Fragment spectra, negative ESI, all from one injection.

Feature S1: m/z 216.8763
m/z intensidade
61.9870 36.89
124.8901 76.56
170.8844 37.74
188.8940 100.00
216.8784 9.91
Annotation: Likely inorganic or metal-containing ion. (p = 0.80). Elutes at 13.6 min. CE 30.

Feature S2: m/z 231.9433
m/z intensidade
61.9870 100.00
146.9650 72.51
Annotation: Likely inorganic or metal-containing ion. (p = 0.80). Elutes at 13.6 min. CE 30.

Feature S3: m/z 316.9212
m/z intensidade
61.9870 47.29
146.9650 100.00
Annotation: Likely salt cluster ion: N4O12Na3-. (p = 0.90). Elutes at 13.6 min. CE 30.

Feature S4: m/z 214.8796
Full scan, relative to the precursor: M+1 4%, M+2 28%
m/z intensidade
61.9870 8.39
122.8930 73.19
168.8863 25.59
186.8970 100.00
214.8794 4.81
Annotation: Likely inorganic or metal-containing ion. (p = 0.80). Elutes at 13.6 min. CE 30.

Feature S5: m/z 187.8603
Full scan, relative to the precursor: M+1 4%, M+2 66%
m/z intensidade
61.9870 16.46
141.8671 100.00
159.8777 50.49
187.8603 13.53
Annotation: Likely inorganic or metal-containing ion. (p = 0.80). Elutes at 13.6 min. CE 30.

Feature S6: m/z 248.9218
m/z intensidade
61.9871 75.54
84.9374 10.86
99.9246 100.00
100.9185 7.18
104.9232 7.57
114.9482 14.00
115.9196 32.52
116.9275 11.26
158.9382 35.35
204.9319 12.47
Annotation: Likely inorganic or metal-containing ion. (p = 0.80). Elutes at 13.7 min. CE 30.

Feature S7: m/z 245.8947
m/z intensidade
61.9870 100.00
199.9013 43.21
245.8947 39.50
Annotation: Likely inorganic or metal-containing ion. (p = 0.65). Elutes at 13.6 min. CE 30.

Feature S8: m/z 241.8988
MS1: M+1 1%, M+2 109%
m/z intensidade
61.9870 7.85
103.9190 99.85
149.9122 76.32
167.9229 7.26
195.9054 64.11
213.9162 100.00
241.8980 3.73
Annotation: Likely inorganic or metal-containing ion. (p = 0.80). Elutes at 13.6 min. CE 30.

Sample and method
Sample origin: Arabidopsis thaliana
MS platform: Thermo Q Exactive HF hybrid Orbitrap
Material: plant tissue
Method: HILIC amide, negative mode
Title: Arabidopsis Nit1 knockout metabolomics
Accession: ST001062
